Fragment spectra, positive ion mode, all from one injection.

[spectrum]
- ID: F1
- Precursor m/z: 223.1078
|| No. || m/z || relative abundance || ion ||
|| 1 || 84.9599 || 62 ||  ||
|| 2 || 86.0602 || 425 || C4H8NO+ ||
|| 3 || 145.0498 || 52 ||  ||
|| 4 || 161.1076 || 302 || C10H13N2+ (CH2O3 lost) ||
|| 5 || 177.1022 || 71 || C10H13N2O+ (CH2O2 lost) ||
|| 6 || 178.1209 || 55 ||  ||
|| 7 || 179.1176 || 88 || C10H15N2O+ (CO2 lost) ||
|| 8 || 181.9486 || 75 ||  ||
|| 9 || 187.0897 || 104 ||  ||
|| 10 || 199.9592 || 106 ||  ||
|| 11 || 205.0969 || 367 || C11H13N2O2+ (H2O lost) ||
|| 12 || 205.1335 || 330 ||  ||
|| 13 || 206.0824 || 84 ||  ||
|| 14 || 223.1075 || 1000 || C11H15N2O3+ precursor ||
-> C11H15N2O3+; most likely C11H14N2O3 as [M+H]+. No structure assigned. Estimated probability 0.82. Observed at 0.7 min.

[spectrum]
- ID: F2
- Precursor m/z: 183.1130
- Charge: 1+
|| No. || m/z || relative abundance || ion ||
|| 1 || 82.0653 || 190 || C5H8N+ ||
|| 2 || 90.9477 || 69 ||  ||
|| 3 || 97.0760 || 61 || C5H9N2+ (C4H6O2 lost) ||
|| 4 || 113.9637 || 277 ||  ||
|| 5 || 122.0837 || 131 || C7H10N2+• ||
|| 6 || 123.0917 || 524 || C7H11N2+ (C2H4O2 lost) ||
|| 7 || 124.0758 || 245 || C7H10NO+ (C2H5NO lost) ||
|| 8 || 131.9743 || 137 ||  ||
|| 9 || 138.0915 || 98 || C8H12NO+ (CH3NO lost) ||
|| 10 || 141.9587 || 92 ||  ||
|| 11 || 159.9694 || 96 ||  ||
|| 12 || 165.1023 || 338 || C9H13N2O+ (H2O lost) ||
|| 13 || 166.0860 || 62 || C9H12NO2+ (NH3 lost) ||
|| 14 || 183.1130 || 1000 || C9H15N2O2+ precursor ||
-> Tentative composition C9H15N2O2+. Estimated probability 0.84. Observed at 2.2 min.

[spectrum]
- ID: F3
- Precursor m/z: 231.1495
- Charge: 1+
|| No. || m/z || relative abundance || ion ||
|| 1 || 86.0967 || 39 || C5H12N+ ||
|| 2 || 109.0648 || 32 || C7H9O+ ||
|| 3 || 148.0759 || 16 || C9H10NO+ (C5H9N lost) ||
|| 4 || 172.0760 || 47 || C11H10NO+ (C3H9N lost) ||
|| 5 || 186.1132 || 13 ||  ||
|| 6 || 186.1282 || 69 || C13H16N+ (CH3NO lost) ||
|| 7 || 188.1440 || 53 || C13H18N+ (HNCO lost) ||
|| 8 || 189.1028 || 19 || C11H13N2O+ (C3H6 lost) ||
|| 9 || 202.1234 || 48 || C13H16NO+ (CH3N lost) ||
|| 10 || 213.1029 || 71 ||  ||
|| 11 || 213.1219 || 12 ||  ||
|| 12 || 214.1240 || 103 ||  ||
|| 13 || 214.1429 || 19 ||  ||
|| 14 || 231.1501 || 1000 || C14H19N2O+ precursor ||
-> Composition C14H19N2O+; not identified further. Estimated probability 0.97. Observed at 2.4 min.

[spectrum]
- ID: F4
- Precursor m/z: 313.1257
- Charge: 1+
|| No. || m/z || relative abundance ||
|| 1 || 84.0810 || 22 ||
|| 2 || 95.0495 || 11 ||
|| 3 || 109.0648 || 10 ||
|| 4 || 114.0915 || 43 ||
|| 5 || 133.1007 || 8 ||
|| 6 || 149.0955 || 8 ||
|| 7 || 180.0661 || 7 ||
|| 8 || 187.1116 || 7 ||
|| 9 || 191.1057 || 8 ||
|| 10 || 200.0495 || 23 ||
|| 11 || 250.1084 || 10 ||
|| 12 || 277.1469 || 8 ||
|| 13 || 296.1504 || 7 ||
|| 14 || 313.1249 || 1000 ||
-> Low-mass fragments fit 133.1007 C10H13+, 114.0915 C6H12NO+, 109.0648 C7H9O+, 95.0495 C6H7O+, 84.0810 C5H10N+. Possible markers: 84.0810 (lysine or pipecolate immonium). Formula: undetermined. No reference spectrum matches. Observed at 2.7 min.

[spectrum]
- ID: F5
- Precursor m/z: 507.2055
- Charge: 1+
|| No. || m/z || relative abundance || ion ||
|| 1 || 153.1712 || 13 ||  ||
|| 2 || 187.0580 || 59 || C6H12NaO5+ ||
|| 3 || 232.7470 || 18 ||  ||
|| 4 || 285.0744 || 14 ||  ||
|| 5 || 329.1204 || 170 || C13H22NaO8+ ||
|| 6 || 347.1317 || 614 || C13H24NaO9+ ||
|| 7 || 347.9805 || 14 ||  ||
|| 8 || 507.2044 || 1000 || C20H36NaO13+ precursor ||
-> Tentative composition C20H36NaO13+. Estimated probability 0.68. Observed at 2.8 min.

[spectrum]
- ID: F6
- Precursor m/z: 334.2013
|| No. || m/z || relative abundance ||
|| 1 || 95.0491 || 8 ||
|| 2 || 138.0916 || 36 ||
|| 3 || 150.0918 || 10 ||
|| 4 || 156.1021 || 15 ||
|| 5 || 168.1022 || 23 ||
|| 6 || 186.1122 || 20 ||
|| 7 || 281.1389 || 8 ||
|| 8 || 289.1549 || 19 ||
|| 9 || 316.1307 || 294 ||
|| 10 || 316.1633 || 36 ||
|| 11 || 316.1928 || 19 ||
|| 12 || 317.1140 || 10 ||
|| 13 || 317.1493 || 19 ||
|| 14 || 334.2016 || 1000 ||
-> Low-mass fragments fit 156.1021 C8H14NO2+, 138.0916 C8H12NO+. Formula: undetermined. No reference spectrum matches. Observed at 3.0 min.

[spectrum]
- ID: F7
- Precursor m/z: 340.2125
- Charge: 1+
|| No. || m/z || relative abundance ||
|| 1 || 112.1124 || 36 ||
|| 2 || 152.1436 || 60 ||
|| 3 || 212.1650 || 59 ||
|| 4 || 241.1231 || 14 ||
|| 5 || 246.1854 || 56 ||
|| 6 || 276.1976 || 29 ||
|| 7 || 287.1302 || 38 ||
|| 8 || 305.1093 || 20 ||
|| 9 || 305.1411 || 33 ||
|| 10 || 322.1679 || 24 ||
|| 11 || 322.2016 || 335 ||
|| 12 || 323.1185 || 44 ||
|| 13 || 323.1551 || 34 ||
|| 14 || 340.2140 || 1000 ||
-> Neutral losses: H2O to 322.2016. Tentative formulas, best first: C18H30NO5+ (score 0.91, explains 54%). The first would be C18H29NO5 as [M+H]+. If C18H30NO5+: peaks explained: 322.2016 C18H28NO4+, 246.1854 C16H24NO+, 241.1231 C16H17O2+, 212.1650 C12H22NO2+, 152.1436 C10H18N+, 112.1124 C7H14N+. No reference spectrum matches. Observed at 3.1 min.

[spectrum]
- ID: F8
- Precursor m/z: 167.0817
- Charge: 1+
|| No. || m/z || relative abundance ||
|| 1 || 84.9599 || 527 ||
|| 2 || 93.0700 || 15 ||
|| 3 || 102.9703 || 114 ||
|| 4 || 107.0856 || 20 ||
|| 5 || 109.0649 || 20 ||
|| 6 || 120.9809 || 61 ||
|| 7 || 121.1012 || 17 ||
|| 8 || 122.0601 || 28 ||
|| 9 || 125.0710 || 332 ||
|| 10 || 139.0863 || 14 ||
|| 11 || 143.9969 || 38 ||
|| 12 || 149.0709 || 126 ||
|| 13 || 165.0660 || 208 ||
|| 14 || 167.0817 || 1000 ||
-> Tentative composition C8H11N2O2+. This spectrum alone may not be enough to confirm it. Observed at 3.2 min.

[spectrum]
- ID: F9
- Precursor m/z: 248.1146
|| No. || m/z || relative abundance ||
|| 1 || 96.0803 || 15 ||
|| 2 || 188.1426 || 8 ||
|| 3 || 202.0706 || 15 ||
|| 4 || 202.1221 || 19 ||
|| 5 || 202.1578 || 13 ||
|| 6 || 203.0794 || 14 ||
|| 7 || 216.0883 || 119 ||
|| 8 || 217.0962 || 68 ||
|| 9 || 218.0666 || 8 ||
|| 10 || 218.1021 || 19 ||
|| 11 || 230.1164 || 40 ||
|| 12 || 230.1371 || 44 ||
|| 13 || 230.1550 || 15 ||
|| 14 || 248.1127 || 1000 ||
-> Neutral losses: CH4O to 216.0883. Low-mass fragments fit 96.0803 C6H10N+. Formula: undetermined. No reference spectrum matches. Observed at 3.3 min.

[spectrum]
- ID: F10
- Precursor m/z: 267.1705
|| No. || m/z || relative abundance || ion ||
|| 1 || 109.0649 || 66 || C7H9O+ ||
|| 2 || 117.0700 || 84 || C9H9+ ||
|| 3 || 152.0263 || 110 ||  ||
|| 4 || 161.0963 || 73 || C11H13O+ ||
|| 5 || 179.1181 || 70 || C10H15N2O+ (C4H8O2 lost) ||
|| 6 || 188.0705 || 75 ||  ||
|| 7 || 204.1014 || 82 || C12H14NO2+ (C2H9NO lost) ||
|| 8 || 222.1131 || 120 || C12H16NO3+ (C2H7N lost) ||
|| 9 || 231.1516 || 122 ||  ||
|| 10 || 232.0979 || 84 ||  ||
|| 11 || 249.1277 || 160 ||  ||
|| 12 || 249.1616 || 206 ||  ||
|| 13 || 250.1069 || 144 ||  ||
|| 14 || 267.1711 || 1000 || C14H23N2O3+ precursor ||
-> Tentative composition C14H23N2O3+. Estimated probability 0.54. Observed at 3.4 min.

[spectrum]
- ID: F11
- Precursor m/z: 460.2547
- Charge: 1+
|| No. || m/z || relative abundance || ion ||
|| 1 || 83.0496 || 78 || C5H7O+ ||
|| 2 || 86.0602 || 382 || C4H8NO+ ||
|| 3 || 93.0702 || 62 || C7H9+ ||
|| 4 || 95.0604 || 104 ||  ||
|| 5 || 107.0858 || 79 || C8H11+ ||
|| 6 || 116.0708 || 70 || C5H10NO2+ ||
|| 7 || 136.0759 || 66 || C8H10NO+ ||
|| 8 || 155.0342 || 67 || C7H7O4+ ||
|| 9 || 180.1392 || 92 || C11H18NO+ ||
|| 10 || 216.1228 || 64 || C10H18NO4+ ||
|| 11 || 328.2119 || 241 || C17H30NO5+ ||
|| 12 || 362.2327 || 112 || C21H32NO4+ (CH6O5 lost) ||
|| 13 || 380.2435 || 988 || C21H34NO5+ (CH4O4 lost) ||
|| 14 || 442.2476 || 1000 ||  ||
-> Tentative composition C22H38NO9+. Estimated probability 0.54. Observed at 3.6 min.

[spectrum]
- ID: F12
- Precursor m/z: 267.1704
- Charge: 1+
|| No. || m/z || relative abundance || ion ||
|| 1 || 138.0916 || 248 || C8H12NO+ ||
|| 2 || 151.1119 || 99 || C10H15O+ ||
|| 3 || 161.0960 || 96 || C11H13O+ ||
|| 4 || 204.1385 || 432 || C13H18NO+ (CH5NO2 lost) ||
|| 5 || 205.0859 || 366 ||  ||
|| 6 || 206.1179 || 165 || C12H16NO2+ (C2H7NO lost) ||
|| 7 || 222.1127 || 349 || C12H16NO3+ (C2H7N lost) ||
|| 8 || 231.1369 || 121 ||  ||
|| 9 || 232.1331 || 112 || C14H18NO2+ (H2O + NH3 lost) ||
|| 10 || 249.1231 || 145 ||  ||
|| 11 || 249.1591 || 434 || C14H21N2O2+ (H2O lost) ||
|| 12 || 250.1075 || 641 ||  ||
|| 13 || 250.1441 || 146 || C14H20NO3+ (NH3 lost) ||
|| 14 || 267.1705 || 1000 || C14H23N2O3+ precursor ||
-> Composition C14H23N2O3+; not identified further. Estimated probability 1.00. Observed at 3.8 min.

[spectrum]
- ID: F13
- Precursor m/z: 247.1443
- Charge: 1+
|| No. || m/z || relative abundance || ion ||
|| 1 || 98.0964 || 56 || C6H12N+ ||
|| 2 || 111.0441 || 63 || C6H7O2+ ||
|| 3 || 144.0810 || 99 || C10H10N+ ||
|| 4 || 145.0843 || 185 ||  ||
|| 5 || 159.1172 || 43 || C12H15+ (C2H4N2O2 lost) ||
|| 6 || 187.1108 || 70 || C13H15O+ (CH4N2O lost) ||
|| 7 || 201.1262 || 45 ||  ||
|| 8 || 202.1227 || 61 || C13H16NO+ (CH3NO lost) ||
|| 9 || 204.1215 || 76 ||  ||
|| 10 || 204.1392 || 44 || C13H18NO+ (HNCO lost) ||
|| 11 || 229.0967 || 59 ||  ||
|| 12 || 229.1361 || 175 ||  ||
|| 13 || 230.1172 || 41 || C14H16NO2+ (NH3 lost) ||
|| 14 || 247.1447 || 1000 || C14H19N2O2+ precursor ||
-> Composition C14H19N2O2+; not identified further. This scan alone may not settle the call. Estimated probability 0.94. Observed at 3.9 min.

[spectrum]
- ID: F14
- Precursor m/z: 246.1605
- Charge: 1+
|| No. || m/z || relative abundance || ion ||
|| 1 || 144.0809 || 1000 || C10H10N+ (piece *CCc1c[nH]c2ccccc12) ||
|| 2 || 153.0907 || 51 ||  ||
|| 3 || 186.0917 || 57 || C12H12NO+ (C2H8N2 lost) ||
|| 4 || 203.1180 || 298 || C12H15N2O+ (C2H5N lost) ||
|| 5 || 211.1332 || 38 ||  ||
|| 6 || 228.1017 || 37 ||  ||
-> Likely N-[2-(1H-indol-3-yl)ethyl]-3-(methylamino)propanamide, CNCCC(=O)NCCc1c[nH]c2ccccc12 (C14H19N3O, [M+H]+). Estimated probability 0.72. Observed at 4.0 min.
Candidates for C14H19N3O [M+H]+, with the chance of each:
0.72 N-[2-(1H-indol-3-yl)ethyl]-3-(methylamino)propanamide, CNCCC(=O)NCCc1c[nH]c2ccccc12
0.28 other

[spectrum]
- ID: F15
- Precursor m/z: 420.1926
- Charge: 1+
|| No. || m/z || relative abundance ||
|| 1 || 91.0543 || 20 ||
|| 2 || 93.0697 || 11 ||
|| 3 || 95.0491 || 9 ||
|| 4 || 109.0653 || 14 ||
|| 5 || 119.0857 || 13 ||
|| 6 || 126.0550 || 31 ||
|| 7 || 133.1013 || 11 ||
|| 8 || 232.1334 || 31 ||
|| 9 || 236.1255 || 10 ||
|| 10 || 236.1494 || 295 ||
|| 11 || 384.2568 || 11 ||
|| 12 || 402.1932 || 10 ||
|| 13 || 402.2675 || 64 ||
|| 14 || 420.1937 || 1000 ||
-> Low-mass fragments fit 126.0550 C6H8NO2+, 91.0543 C7H7+. Formula: undetermined. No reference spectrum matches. Observed at 4.2 min.

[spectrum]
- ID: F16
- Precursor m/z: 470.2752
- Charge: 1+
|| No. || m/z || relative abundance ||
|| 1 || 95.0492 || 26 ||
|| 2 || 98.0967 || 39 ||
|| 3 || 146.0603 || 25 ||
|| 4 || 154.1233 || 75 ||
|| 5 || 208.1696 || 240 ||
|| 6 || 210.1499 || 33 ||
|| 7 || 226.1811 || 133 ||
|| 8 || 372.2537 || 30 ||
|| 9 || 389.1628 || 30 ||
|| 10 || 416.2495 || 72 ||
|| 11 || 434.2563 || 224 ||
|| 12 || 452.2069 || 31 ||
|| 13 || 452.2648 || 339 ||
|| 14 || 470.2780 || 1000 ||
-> Neutral losses: H2O to 452.2648. Low-mass fragments fit 154.1233 C9H16NO+, 98.0967 C6H12N+, 95.0492 C6H7O+. Formula: undetermined. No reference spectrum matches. Observed at 4.2 min.

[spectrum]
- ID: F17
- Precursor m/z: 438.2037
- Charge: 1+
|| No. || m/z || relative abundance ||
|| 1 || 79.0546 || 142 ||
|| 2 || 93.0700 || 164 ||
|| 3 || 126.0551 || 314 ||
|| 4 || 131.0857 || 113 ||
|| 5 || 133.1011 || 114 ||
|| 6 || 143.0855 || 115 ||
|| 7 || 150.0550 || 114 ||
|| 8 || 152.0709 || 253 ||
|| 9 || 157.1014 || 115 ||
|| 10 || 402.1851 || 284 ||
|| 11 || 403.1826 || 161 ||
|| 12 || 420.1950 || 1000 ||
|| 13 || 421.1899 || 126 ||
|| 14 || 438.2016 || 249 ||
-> Low-mass fragments fit 157.1014 C12H13+, 152.0709 C8H10NO2+, 143.0855 C11H11+, 133.1011 C10H13+, 131.0857 C10H11+, 126.0551 C6H8NO2+, 93.0700 C7H9+, 79.0546 C6H7+. Formula: undetermined. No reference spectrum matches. Observed at 4.3 min.

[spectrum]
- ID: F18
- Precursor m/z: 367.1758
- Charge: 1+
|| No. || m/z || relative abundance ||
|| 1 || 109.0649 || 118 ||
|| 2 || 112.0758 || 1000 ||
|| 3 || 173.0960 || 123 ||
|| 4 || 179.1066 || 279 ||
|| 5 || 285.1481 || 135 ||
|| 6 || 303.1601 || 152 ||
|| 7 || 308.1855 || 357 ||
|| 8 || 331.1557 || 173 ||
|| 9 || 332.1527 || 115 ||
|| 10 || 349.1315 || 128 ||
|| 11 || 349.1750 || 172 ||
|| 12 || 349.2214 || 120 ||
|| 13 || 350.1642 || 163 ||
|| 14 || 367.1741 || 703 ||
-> Composition C19H27O7+; not identified further. This scan alone may not settle the call. Observed at 4.4 min.

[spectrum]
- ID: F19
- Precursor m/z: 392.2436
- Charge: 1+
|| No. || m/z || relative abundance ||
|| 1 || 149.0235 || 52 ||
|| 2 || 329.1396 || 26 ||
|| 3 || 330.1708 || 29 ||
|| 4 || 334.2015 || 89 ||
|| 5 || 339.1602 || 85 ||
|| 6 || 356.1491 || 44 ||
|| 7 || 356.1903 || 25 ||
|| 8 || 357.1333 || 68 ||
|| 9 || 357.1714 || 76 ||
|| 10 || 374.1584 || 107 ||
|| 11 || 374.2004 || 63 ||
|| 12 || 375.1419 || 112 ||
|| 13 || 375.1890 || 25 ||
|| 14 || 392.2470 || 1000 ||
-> Formula: undetermined. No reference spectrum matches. Observed at 4.5 min.

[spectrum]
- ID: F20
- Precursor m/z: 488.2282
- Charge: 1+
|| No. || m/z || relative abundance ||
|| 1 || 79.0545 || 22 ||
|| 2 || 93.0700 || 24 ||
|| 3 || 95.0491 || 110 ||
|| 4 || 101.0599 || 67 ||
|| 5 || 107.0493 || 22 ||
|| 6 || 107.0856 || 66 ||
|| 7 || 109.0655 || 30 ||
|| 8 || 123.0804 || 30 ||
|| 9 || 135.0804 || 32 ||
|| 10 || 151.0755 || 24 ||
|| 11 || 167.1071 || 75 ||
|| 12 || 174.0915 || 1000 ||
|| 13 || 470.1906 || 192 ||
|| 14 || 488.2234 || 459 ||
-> Tentative formulas, best first: C26H34NO8+ (score 0.68, explains 88%). If C26H34NO8+: assigned ions: 174.0915 C11H12NO+, 167.1071 C10H15O2+, 107.0856 C8H11+, 101.0599 C5H9O2+, 95.0491 C6H7O+. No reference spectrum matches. Observed at 4.5 min.

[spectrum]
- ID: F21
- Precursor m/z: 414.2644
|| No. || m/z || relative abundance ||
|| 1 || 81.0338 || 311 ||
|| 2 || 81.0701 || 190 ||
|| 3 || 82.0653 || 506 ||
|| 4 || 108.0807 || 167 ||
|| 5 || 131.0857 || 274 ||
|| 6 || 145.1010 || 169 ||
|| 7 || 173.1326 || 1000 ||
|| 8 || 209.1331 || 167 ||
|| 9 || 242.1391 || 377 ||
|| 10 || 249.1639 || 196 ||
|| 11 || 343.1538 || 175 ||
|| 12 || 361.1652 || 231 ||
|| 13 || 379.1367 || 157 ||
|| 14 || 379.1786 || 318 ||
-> Tentative formulas, best first: C25H36NO4+ (score 0.89, explains 81%). The first would be C25H35NO4 as [M+H]+. If C25H36NO4+: assigned ions: 249.1639 C19H21+, 242.1391 C12H20NO4+, 209.1331 C16H17+, 173.1326 C13H17+, 145.1010 C11H13+, 131.0857 C10H11+, 108.0807 C7H10N+, 82.0653 C5H8N+, 81.0701 C6H9+, 81.0338 C5H5O+. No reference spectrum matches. Observed at 4.5 min.

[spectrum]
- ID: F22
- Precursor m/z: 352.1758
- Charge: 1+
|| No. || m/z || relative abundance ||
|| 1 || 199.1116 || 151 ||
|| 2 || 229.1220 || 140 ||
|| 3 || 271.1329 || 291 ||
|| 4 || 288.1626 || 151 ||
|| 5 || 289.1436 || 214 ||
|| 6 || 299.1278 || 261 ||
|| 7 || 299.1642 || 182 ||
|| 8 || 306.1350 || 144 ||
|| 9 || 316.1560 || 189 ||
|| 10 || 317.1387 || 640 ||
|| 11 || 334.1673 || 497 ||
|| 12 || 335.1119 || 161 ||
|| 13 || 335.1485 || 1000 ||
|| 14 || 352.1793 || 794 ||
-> Neutral losses: NH3 to 335.1485, H2O + NH3 to 317.1387, C2H6O to 306.1350. Formula: undetermined. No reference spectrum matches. Observed at 4.6 min.

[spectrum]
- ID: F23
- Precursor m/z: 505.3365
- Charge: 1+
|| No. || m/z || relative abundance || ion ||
|| 1 || 111.0810 || 43 || C7H11O+ ||
|| 2 || 135.0805 || 43 || C9H11O+ ||
|| 3 || 145.1013 || 44 || C11H13+ ||
|| 4 || 147.0799 || 46 || C10H11O+ ||
|| 5 || 159.1169 || 46 || C12H15+ ||
|| 6 || 163.0755 || 49 || C10H11O2+ ||
|| 7 || 165.0912 || 48 || C10H13O2+ ||
|| 8 || 171.0491 || 43 ||  ||
|| 9 || 199.1114 || 56 || C14H15O+ ||
|| 10 || 416.1738 || 44 ||  ||
|| 11 || 446.2060 || 44 ||  ||
|| 12 || 449.4968 || 47 ||  ||
|| 13 || 473.3111 || 349 || C24H42N4NaO4+ (CH4O lost) ||
|| 14 || 505.3356 || 1000 || C25H46N4NaO5+ precursor ||
-> C25H46N4NaO5+; most likely C25H46N4O5 as [M+Na]+. No structure assigned. Another ion of the same compound would help confirm this. Estimated probability 0.77. Observed at 4.8 min.

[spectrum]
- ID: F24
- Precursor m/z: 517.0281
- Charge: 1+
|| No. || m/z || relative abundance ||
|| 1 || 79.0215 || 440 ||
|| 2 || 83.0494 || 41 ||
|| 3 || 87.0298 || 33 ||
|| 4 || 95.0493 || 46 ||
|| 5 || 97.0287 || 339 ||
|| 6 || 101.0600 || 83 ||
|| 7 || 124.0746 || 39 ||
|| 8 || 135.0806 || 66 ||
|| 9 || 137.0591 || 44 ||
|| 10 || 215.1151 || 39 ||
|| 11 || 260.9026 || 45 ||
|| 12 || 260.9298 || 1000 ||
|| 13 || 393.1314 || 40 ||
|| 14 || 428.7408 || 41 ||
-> Low-mass fragments fit 135.0806 C9H11O+, 101.0600 C5H9O2+, 97.0287 C5H5O2+. Formula: undetermined. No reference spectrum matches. Observed at 4.9 min.

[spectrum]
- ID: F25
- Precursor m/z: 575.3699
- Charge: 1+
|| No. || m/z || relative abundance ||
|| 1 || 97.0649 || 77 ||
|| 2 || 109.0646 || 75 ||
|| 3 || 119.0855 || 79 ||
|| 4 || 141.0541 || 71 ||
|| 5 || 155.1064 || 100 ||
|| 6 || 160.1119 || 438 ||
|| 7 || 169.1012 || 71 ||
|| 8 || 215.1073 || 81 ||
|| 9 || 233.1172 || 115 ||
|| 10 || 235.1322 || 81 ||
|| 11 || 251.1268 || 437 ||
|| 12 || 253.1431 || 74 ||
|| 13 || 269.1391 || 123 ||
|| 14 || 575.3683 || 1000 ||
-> Low-mass fragments fit 169.1012 C13H13+, 160.1119 C11H14N+, 119.0855 C9H11+, 109.0646 C7H9O+, 97.0649 C6H9O+. Tentative formulas, best first: C32H51N2O7+ (score 0.42, explains 96%). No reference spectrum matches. Observed at 5.2 min.

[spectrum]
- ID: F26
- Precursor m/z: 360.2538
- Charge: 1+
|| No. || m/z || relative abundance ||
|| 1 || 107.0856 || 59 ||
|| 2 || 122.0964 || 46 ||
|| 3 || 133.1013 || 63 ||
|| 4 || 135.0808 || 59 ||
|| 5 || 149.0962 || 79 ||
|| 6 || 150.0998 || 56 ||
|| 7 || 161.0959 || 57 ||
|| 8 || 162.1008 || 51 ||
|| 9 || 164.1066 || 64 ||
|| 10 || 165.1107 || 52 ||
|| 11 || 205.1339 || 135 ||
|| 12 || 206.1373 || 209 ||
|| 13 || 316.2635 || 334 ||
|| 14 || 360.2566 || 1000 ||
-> Neutral losses: CO2 to 316.2635. Low-mass fragments fit 149.0962 C10H13O+, 135.0808 C9H11O+, 133.1013 C10H13+, 122.0964 C8H12N+, 107.0856 C8H11+. Formula: undetermined. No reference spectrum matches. Observed at 5.5 min.

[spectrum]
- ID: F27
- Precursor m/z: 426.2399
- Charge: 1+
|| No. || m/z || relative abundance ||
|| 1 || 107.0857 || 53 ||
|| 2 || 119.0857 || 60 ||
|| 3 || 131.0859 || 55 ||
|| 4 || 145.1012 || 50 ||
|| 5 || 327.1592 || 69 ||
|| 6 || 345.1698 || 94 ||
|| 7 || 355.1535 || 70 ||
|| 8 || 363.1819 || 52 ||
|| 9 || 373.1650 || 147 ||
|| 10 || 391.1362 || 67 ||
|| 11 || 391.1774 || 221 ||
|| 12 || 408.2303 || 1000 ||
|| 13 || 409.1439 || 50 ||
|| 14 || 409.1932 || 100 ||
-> Neutral losses: H2O to 408.2303. Tentative formulas, best first: C22H37NO5P+ (score 0.85, explains 65%). The first would be C22H36NO5P as [M+H]+. If C22H37NO5P+: assigned ions: 408.2303 C22H35NO4P+, 145.1012 C11H13+, 131.0859 C10H11+, 119.0857 C9H11+, 107.0857 C8H11+. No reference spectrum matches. Observed at 5.7 min.

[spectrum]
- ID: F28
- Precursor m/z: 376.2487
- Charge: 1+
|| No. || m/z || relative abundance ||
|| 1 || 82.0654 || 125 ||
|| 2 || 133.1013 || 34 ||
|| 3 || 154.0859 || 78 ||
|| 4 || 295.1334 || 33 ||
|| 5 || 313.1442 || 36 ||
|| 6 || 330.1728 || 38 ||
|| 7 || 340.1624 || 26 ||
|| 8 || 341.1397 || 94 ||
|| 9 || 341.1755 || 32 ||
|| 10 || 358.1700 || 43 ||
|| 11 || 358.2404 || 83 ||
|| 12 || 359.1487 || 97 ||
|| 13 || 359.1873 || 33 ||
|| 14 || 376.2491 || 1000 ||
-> Low-mass fragments fit 133.1013 C10H13+, 82.0654 C5H8N+. Formula: undetermined. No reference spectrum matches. Observed at 5.7 min.

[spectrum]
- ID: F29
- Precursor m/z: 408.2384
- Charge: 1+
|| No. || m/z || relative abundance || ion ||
|| 1 || 143.0857 || 243 || C11H11+ ||
|| 2 || 183.1170 || 325 || C14H15+ ||
|| 3 || 209.1329 || 583 || C16H17+ ||
|| 4 || 213.1273 || 255 || C15H17O+ ||
|| 5 || 273.1487 || 266 || C17H21O3+ ||
|| 6 || 295.1675 || 352 ||  ||
|| 7 || 297.1476 || 649 || C19H21O3+ ||
|| 8 || 327.1592 || 492 || C20H23O4+ (C2H11NO2 lost) ||
|| 9 || 345.1700 || 514 || C20H25O5+ (C2H9NO lost) ||
|| 10 || 355.1543 || 437 ||  ||
|| 11 || 355.1915 || 726 || C22H27O4+ (2 H2O + NH3 lost) ||
|| 12 || 373.1649 || 832 ||  ||
|| 13 || 373.2090 || 302 ||  ||
|| 14 || 391.1772 || 1000 ||  ||
-> C22H34NO6+; most likely C22H30O6 as [M+NH4]+. No structure assigned. Estimated probability 0.83. Observed at 5.9 min.

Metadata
Source given for the study: environmental samples
Mass spectrometer: Q Exactive
Method: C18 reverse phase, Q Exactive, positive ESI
Extract: solid phase extraction (PPL), methanol
Material: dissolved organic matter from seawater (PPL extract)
Dataset: Lab ETNP 2017 and 2018
